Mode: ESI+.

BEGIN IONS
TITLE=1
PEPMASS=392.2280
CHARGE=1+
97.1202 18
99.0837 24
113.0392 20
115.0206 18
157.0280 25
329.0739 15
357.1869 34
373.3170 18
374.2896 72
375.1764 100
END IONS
Ion formula probably C18H34NO8+. A better scan would help confirm this. Much of the strong signal is not assigned to this ion. RT = 3.3 min

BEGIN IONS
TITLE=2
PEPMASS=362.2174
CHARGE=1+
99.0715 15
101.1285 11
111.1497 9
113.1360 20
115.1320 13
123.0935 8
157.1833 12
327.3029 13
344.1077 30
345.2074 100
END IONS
Ion formula probably C17H32NO7+. A better scan would help confirm this. Much of the strong signal is not assigned to this ion. RT = 3.4 min

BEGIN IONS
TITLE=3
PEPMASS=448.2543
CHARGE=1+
97.0648 100 C6H9O+
99.0440 77 C5H7O2+
101.0598 49 C5H9O2+
109.0650 36 C7H9O+
111.0805 27 C7H11O+
113.0599 84 C6H9O2+
115.0754 96 C6H11O2+
123.0806 35 C8H11O+
131.0704 37 C6H11O3+
169.0863 88 C9H13O3+
END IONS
Ion formula probably C21H38NO9+. RT = 4.0 min

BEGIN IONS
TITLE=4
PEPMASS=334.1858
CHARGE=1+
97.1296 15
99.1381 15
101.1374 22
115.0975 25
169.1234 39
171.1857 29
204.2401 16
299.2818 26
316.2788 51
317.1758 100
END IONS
Composition C15H28NO7+; not identified further. A better scan would help confirm this. Much of the strong signal is not assigned to this ion. RT = 4.0 min

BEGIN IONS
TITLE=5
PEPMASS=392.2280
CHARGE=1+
97.0647 94 C6H9O+
99.0440 84 C5H7O2+
101.0599 46 C5H9O2+
113.0599 100 C6H9O2+
115.0757 47 C6H11O2+
123.0817 23
131.0712 20 C6H11O3+
164.1080 29 C10H14NO+
169.0864 18 C9H13O3+
374.2804 18
END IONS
Ion formula probably C18H34NO8+. RT = 3.2 min

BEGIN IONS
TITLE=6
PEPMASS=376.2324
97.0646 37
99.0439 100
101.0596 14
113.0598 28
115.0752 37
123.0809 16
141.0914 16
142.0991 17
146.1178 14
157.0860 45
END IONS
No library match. Tentative formulas, best first: C18H34NO7+ (97% of fragment height). Assuming C18H34NO7+: peaks explained: 157.0860 C8H13O3+, 141.0914 C8H13O2+, 123.0809 C8H11O+, 115.0752 C6H11O2+, 113.0598 C6H9O2+, 101.0596 C5H9O2+, 99.0439 C5H7O2+, 97.0646 C6H9O+. RT = 3.8 min

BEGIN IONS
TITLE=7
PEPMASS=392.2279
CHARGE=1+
97.0647 100 C6H9O+
99.0441 97 C5H7O2+
101.0597 53 C5H9O2+
111.0801 32 C7H11O+
113.0600 98 C6H9O2+
115.0756 64 C6H11O2+
123.0807 64 C8H11O+
131.0702 33 C6H11O3+
212.0797 33
374.2407 64
END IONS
Ion formula probably C18H34NO8+. RT = 3.5 min

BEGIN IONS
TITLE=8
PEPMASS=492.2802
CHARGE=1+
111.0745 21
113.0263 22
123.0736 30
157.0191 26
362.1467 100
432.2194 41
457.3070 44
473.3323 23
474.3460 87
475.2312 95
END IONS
Composition C23H42NO10+; not identified further. A better scan would help confirm this. Much of the strong signal is not assigned to this ion. RT = 3.3 min

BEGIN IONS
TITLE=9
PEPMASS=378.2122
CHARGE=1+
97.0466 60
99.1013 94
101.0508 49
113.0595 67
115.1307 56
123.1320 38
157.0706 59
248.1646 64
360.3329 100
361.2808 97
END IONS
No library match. Formula: undetermined. Low-mass fragments fit 113.0595 C6H9O2+. RT = 3.5 min

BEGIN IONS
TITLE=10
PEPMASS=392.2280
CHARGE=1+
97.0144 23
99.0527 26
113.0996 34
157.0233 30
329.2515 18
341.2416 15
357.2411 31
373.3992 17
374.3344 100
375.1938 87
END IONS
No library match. Formula: undetermined. RT = 3.9 min

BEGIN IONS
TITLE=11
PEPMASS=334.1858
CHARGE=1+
97.0647 100 C6H9O+
99.0440 69 C5H7O2+
101.0599 86 C5H9O2+
109.0644 43 C7H9O+
113.0595 55 C6H9O2+
115.0754 73 C6H11O2+
123.0802 43 C8H11O+
131.0707 55 C6H11O3+
169.0858 57 C9H13O3+
316.1924 77
END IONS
Likely formula C15H24O7 ([M+NH4]+, ion C15H28NO7+). A better scan would help confirm this. RT = 3.7 min

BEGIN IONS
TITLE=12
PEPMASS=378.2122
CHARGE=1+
97.0649 76 C6H9O+
99.0441 100 C5H7O2+
101.0595 34 C5H9O2+
113.0599 38 C6H9O2+
115.0755 39 C6H11O2+
123.0809 22 C8H11O+
131.0711 34 C6H11O3+
137.0977 21
144.0627 24
256.8915 52
END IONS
Ion formula probably C17H32NO8+. The call may need more than this one scan. RT = 3.9 min

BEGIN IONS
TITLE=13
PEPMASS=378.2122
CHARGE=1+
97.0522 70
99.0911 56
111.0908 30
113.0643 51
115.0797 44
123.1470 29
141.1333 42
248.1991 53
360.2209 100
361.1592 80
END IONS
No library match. Formula: undetermined. Low-mass fragments fit 99.0911 C5H11N2+. RT = 3.4 min

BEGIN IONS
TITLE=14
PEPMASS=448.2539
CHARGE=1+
97.0648 100 C6H9O+
99.0440 73 C5H7O2+
101.0598 36 C5H9O2+
109.0647 36 C7H9O+
111.0806 31 C7H11O+
113.0598 94 C6H9O2+
115.0754 89 C6H11O2+
123.0808 33 C8H11O+
131.0705 37 C6H11O3+
169.0863 84 C9H13O3+
END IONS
Ion formula probably C21H38NO9+. RT = 3.8 min

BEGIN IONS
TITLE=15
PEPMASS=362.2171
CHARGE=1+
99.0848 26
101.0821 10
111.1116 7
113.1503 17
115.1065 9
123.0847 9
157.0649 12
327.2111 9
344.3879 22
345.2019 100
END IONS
Composition C17H32NO7+; not identified further. A better scan would help confirm this. Much of the strong signal is not assigned to this ion. RT = 3.7 min

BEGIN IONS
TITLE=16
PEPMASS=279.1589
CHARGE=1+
109.1012 12 C8H13+
121.1015 13 C9H13+
123.0805 13 C8H11O+
137.0964 29 C9H13O+
149.0236 44 C8H5O3+
191.1049 9
261.1492 15 C16H21O3+ (loss of H2O)
261.1854 10
261.2218 15
279.1580 100 C16H23O4+ precursor
END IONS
Likely formula C16H22O4 ([M+H]+, ion C16H23O4+). A better scan would help confirm this. RT = 3.3 min.
Possible structures for C16H22O4 [M+H]+ (probability): Dibutyl phthalate, CCCCOC(=O)c1ccccc1C(=O)OCCCC (0.11) | Octyl hydrogen phthalate, CCCCCCCCOC(=O)c1ccccc1C(=O)O (0.03) | something else (0.86)

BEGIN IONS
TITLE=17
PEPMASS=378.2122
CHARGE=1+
97.0646 67 C6H9O+
99.0440 100 C5H7O2+
101.0601 51 C5H9O2+
113.0595 90 C6H9O2+
115.0755 71 C6H11O2+
141.0912 43 C8H13O2+
144.0643 50
146.1180 55
147.1214 45
256.8908 67
END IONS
Ion formula probably C17H32NO8+. The call may need more than this one scan. RT = 3.4 min

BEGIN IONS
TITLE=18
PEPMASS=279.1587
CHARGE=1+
109.1011 15 C8H13+
121.1012 13 C9H13+
123.0807 14 C8H11O+
137.0965 37 C9H13O+
149.0236 67 C8H5O3+
243.1386 13 C16H19O2+ (loss of 2 H2O)
261.1487 14 C16H21O3+ (loss of H2O)
261.1852 16
261.2217 18
279.1580 100 C16H23O4+ precursor
END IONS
Composition C16H23O4+; not identified further. A better scan would help confirm this. RT = 3.6 min

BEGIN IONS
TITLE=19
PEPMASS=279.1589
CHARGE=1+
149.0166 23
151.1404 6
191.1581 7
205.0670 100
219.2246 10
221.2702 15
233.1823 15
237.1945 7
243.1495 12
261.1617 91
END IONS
Composition C16H23O4+; not identified further. A better scan would help confirm this. Much of the strong signal is not assigned to this ion. RT = 3.3 min

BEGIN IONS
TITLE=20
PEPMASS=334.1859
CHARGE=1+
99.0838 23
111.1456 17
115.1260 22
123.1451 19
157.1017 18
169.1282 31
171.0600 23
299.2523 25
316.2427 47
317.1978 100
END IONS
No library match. Formula: undetermined. Low-mass fragments fit 157.1017 C12H13+. RT = 3.3 min

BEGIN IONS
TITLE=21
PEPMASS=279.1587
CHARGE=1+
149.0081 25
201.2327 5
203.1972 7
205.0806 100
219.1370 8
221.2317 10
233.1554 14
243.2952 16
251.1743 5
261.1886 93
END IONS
Composition C16H23O4+; not identified further. A better scan would help confirm this. Much of the strong signal is not assigned to this ion. RT = 3.6 min

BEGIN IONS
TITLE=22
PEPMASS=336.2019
97.0648 23 C6H9O+
123.0804 32 C8H11O+
138.0924 29 C8H12NO+
162.1284 28 C11H16N+
164.1073 52 C10H14NO+
204.1381 38 C13H18NO+
218.1544 26 C14H20NO+
222.1486 51 C13H20NO2+
248.2038 21
318.2072 100
END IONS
Ion formula probably C15H30NO7+. This ion alone may not settle the call. RT = 3.6 min

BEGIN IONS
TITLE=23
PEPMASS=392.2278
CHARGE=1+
97.0647 79 C6H9O+
99.0439 100 C5H7O2+
101.0597 43 C5H9O2+
113.0597 81 C6H9O2+
115.0753 61 C6H11O2+
123.0809 36 C8H11O+
141.0913 29 C8H13O2+
164.1066 28 C10H14NO+
374.2430 22
374.2586 22
END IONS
Ion formula probably C18H34NO8+. RT = 3.7 min

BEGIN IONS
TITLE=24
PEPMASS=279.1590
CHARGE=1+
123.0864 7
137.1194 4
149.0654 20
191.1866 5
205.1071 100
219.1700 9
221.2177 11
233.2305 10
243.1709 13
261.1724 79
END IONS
Composition C16H23O4+; not identified further. A better scan would help confirm this. Much of the strong signal is not assigned to this ion. RT = 4.0 min

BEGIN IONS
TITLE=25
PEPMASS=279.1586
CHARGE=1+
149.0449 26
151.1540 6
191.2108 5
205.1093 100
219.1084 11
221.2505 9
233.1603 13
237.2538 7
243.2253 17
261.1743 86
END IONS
Composition C16H23O4+; not identified further. A better scan would help confirm this. Much of the strong signal is not assigned to this ion. RT = 3.8 min

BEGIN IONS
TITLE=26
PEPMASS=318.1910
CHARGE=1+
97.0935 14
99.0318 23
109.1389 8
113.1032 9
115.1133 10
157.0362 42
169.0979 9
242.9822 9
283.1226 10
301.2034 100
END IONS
Composition C15H28NO6+; not identified further. A better scan would help confirm this. Much of the strong signal is not assigned to this ion. RT = 3.6 min

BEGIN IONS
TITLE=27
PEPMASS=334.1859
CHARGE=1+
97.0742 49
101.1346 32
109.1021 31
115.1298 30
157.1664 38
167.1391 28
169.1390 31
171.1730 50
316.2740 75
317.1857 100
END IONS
Composition C15H28NO7+; not identified further. A better scan would help confirm this. Much of the strong signal is not assigned to this ion. RT = 3.6 min

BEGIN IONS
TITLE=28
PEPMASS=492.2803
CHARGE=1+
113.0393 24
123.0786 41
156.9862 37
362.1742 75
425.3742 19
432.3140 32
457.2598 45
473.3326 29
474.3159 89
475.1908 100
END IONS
Composition C23H42NO10+; not identified further. A better scan would help confirm this. Much of the strong signal is not assigned to this ion. RT = 3.6 min

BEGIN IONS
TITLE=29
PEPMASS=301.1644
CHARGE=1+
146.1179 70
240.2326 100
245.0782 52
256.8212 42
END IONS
Ion formula probably C15H25O6+. This ion alone may not settle the call. RT = 3.8 min

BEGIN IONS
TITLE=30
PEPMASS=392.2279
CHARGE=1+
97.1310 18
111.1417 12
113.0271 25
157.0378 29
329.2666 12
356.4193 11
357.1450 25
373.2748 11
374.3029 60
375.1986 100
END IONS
Ion formula probably C18H34NO8+. A better scan would help confirm this. RT = 3.5 min

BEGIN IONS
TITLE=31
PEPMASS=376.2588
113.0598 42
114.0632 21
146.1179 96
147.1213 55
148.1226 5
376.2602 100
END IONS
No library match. Formula: undetermined. Low-mass fragments fit 146.1179 C7H16NO2+, 113.0598 C6H9O2+. RT = 3.4 min

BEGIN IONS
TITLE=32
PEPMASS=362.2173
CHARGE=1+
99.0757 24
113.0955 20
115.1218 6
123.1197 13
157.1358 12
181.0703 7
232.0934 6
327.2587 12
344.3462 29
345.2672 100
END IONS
Composition C17H32NO7+; not identified further. A better scan would help confirm this. Much of the strong signal is not assigned to this ion. RT = 3.6 min

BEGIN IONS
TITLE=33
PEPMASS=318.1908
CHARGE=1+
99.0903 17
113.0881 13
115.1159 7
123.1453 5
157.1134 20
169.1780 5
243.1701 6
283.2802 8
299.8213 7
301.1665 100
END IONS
Ion formula probably C15H28NO6+. A better scan would help confirm this. RT = 3.9 min

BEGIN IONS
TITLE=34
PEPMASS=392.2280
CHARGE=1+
97.0649 97 C6H9O+
99.0440 100 C5H7O2+
101.0593 42 C5H9O2+
111.0444 34 C6H7O2+
111.0807 42 C7H11O+
113.0596 90 C6H9O2+
115.0752 63 C6H11O2+
123.0806 42 C8H11O+
164.1067 35 C10H14NO+
374.2330 47
END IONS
Ion formula probably C18H34NO8+. RT = 3.9 min

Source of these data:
Species: Homo sapiens
Instrument: LTQ Orbitrap Velos
This injection: method: lipidomics LC-MS/MS positive mode, LTQ Orbitrap Velos; time: 8 h; treatment: mock infection (no virus); extract: chloroform/methanol lipid phase (MPLEx); material: hepatocarcinoma cell line cells
Dataset: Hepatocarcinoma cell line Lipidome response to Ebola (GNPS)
Keywords: omics, lipidomics, Ebola
